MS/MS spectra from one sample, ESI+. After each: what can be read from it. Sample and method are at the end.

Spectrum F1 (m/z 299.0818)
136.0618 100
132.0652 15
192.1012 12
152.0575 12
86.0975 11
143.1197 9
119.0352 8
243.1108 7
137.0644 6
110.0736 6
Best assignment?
[M+H]+ of C11H14N4O4S; best candidate, uncertain: 5'-Methylthioinosine, CSCC1OC(n2cnc3c(=O)[nH]cnc32)C(O)C1O. A better scan would help confirm this. (p = 0.66). Retention 2.1 min.
Chance of each structure for C11H14N4O4S [M+H]+: 0.66 5'-Methylthioinosine, CSCC1OC(n2cnc3c(=O)[nH]cnc32)C(O)C1O; 0.34 other

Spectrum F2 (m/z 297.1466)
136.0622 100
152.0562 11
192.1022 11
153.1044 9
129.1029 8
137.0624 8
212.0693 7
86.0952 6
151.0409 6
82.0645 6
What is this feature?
Fragments with one fitting formula: 136.0622 C5H6N5+, 129.1029 C6H13N2O+. Possible markers: 136.0622 (protonated adenine). Retention 2.1 min.

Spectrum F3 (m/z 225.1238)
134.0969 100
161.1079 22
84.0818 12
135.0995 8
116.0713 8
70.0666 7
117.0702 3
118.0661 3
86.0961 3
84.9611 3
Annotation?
Losses from the precursor: CH2O2 + H2O to 161.1079. Peaks explained: 161.1079 C10H13N2+, 134.0969 C9H12N+. Best ion formula, uncertain: C11H17N2O3+. (p = 0.63). Retention 2.4 min.

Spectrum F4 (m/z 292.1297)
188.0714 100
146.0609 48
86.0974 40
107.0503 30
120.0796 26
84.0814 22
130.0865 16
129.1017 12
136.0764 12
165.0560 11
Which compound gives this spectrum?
Ion C14H18N3O4+, likely [M+H]+ of C14H17N3O4; structure open. Likely class: Carboxylic acids and derivatives. (p = 0.87). Retention 2.5 min.
Chance of each structure for C14H17N3O4 [M+H]+: 0.49 NC(CO)C(=O)NC(Cc1c[nH]c2ccccc12)C(=O)O; 0.04 NC(COC(=O)C(N)Cc1c[nH]c2ccccc12)C(=O)O; 0.47 other

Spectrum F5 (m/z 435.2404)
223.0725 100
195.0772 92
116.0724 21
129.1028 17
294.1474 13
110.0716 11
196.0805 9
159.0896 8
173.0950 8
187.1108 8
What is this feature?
Fragments with one fitting formula: 129.1028 C6H13N2O+, 110.0716 C5H8N3+. Retention 2.6 min.

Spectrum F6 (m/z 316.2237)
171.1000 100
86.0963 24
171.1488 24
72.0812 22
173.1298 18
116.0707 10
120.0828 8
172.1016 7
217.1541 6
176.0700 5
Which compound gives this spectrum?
Best ion formula, uncertain: C15H30N3O4+. This spectrum alone may not be enough to confirm it. (p = 0.74). Retention 2.7 min.

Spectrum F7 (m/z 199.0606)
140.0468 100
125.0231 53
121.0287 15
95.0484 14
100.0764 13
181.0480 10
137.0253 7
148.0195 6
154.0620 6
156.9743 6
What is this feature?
[M+H]+ of C9H10O5; best candidate, uncertain: Syringic acid, COc1cc(C(=O)O)cc(OC)c1O. This spectrum alone may not be enough to confirm it. (p = 0.51). Retention 2.9 min.
Chance of each structure for C9H10O5 [M+H]+: 0.51 Syringic acid, COc1cc(C(=O)O)cc(OC)c1O; 0.49 other

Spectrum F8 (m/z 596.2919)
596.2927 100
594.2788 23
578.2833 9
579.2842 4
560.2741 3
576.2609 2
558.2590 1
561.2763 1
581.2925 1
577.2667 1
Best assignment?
Losses from the precursor: H2O to 578.2833, 2 H2O to 560.2741. Candidate ion formulas, none certain: C26H46NO14+ (55% of fragment height). Top candidate: [M+H]+ of C26H45NO14. Under C26H46NO14+: peaks explained: 578.2833 C26H44NO13+, 560.2741 C26H42NO12+. Retention 5.3 min.

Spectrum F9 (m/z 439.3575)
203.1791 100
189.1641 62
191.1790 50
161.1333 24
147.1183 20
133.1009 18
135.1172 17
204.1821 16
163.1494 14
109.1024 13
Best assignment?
Fragment formulas: 189.1641 C14H21+, 161.1333 C12H17+, 147.1183 C11H15+. Ion formula C30H47O2+; adduct and structure open. Likely class: Prenol lipids. (p = 1.00). Retention 6.4 min.

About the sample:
Organism: Acinonyx jubatus
Instrument: maXis
Sample: method: C18 positive ESI maXis; health: healthy; material: feces; time: DAY 22
Data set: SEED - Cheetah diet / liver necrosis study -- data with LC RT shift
